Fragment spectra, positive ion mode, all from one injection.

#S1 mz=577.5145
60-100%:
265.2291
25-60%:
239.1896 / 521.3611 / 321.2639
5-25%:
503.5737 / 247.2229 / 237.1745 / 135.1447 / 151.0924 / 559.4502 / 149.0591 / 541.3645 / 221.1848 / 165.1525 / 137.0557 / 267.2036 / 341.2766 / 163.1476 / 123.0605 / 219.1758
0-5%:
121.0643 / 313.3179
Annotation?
Ion formula C37H69O4+; adduct and structure open. A better scan would help confirm this. Retention time: 1978 s.

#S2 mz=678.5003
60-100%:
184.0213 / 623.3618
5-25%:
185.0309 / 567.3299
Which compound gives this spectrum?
Ion formula C36H73NO8P+; adduct and structure open. A better scan would help confirm this. Retention time: 1981 s.

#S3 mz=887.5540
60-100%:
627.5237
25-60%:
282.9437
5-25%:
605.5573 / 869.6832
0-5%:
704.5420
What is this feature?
Ion formula C45H85NaO13P+; adduct and structure open. A better scan would help confirm this. Retention time: 1985 s.

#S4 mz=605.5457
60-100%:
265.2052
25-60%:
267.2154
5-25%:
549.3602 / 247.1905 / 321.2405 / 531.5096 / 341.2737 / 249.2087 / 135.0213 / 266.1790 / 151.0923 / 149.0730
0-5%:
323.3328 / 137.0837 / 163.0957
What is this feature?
Ion formula C39H73O4+; adduct and structure open. A better scan would help confirm this. Retention time: 1993 s.

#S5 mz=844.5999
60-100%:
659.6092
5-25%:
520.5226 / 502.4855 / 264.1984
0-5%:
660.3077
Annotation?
Probably PS 40:2, C46H86NO10P, as [M+H]+. Retention time: 1995 s.

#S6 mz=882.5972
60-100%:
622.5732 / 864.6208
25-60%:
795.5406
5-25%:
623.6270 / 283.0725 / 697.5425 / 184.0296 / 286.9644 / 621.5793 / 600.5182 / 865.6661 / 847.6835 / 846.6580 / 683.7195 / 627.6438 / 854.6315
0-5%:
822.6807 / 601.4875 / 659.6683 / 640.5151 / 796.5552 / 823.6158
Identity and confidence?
Best ion formula, uncertain: C52H85NO8P+. A better scan would help confirm this. Retention time: 1997 s.

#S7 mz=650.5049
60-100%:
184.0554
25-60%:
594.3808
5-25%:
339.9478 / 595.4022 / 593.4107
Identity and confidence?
Reads as inorganic or metal-containing ion. A better scan would help confirm this. Retention time: 2006 s.

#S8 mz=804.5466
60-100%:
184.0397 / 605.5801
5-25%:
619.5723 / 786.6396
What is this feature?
Best ion formula, uncertain: C46H79NO8P+. A better scan would help confirm this. Retention time: 2008 s.

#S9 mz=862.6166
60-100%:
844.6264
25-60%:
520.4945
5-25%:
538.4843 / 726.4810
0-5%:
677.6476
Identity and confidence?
Best ion formula, uncertain: C46H88NO13+. A better scan would help confirm this. Some main peaks are unassigned, so the spectrum may be mixed. Retention time: 2008 s.

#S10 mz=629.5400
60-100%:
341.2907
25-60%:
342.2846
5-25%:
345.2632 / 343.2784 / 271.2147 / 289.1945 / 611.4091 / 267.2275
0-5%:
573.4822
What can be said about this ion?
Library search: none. Ranked ion formulas (unconfirmed): C36H73N2O6+ (score 0.24, explains 55%). Retention time: 2009 s.

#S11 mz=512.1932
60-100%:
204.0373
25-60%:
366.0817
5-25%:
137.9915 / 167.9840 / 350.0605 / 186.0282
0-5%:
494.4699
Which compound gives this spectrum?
Ion formula C20H34NO14+; adduct and structure open. A better scan would help confirm this. Some main peaks are unassigned, so the spectrum may be mixed. Retention time: 2010 s.

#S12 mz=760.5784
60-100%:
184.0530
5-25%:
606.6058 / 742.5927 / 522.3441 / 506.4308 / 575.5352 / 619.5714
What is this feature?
Best ion formula, uncertain: C42H83NO8P+. A better scan would help confirm this. Retention time: 2020 s.

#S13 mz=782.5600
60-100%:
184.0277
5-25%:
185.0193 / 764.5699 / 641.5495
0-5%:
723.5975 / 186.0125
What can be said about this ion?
Best ion formula, uncertain: C42H82NNaO8P+. Another ion of the same compound would help confirm this. Retention time: 2021 s.

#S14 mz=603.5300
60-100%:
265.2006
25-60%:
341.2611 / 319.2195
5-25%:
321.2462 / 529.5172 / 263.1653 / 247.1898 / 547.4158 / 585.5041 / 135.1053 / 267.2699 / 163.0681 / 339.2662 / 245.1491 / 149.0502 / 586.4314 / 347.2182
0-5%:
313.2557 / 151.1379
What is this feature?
Best ion formula, uncertain: C39H71O4+. Retention time: 2022 s.

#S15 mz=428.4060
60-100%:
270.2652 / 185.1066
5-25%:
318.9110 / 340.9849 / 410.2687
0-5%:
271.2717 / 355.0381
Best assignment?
Ion formula C26H54NO3+; adduct and structure open. A better scan would help confirm this. Retention time: 2034 s.

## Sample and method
Species: Homo sapiens
MS platform: LTQ Orbitrap Velos
Study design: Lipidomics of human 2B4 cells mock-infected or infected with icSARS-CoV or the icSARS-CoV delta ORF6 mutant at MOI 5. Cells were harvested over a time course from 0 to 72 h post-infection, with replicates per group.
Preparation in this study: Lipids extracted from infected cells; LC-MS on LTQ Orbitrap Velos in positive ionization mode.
Material: cells
Treatment: icSARS-CoV delta ORF6 mutant infection
Method: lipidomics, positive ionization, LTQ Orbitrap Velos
Time: 48 h post-infection
Strain: 2B4
Dose: MOI 5
Title: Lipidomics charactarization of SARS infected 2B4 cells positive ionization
Keywords: proteomics
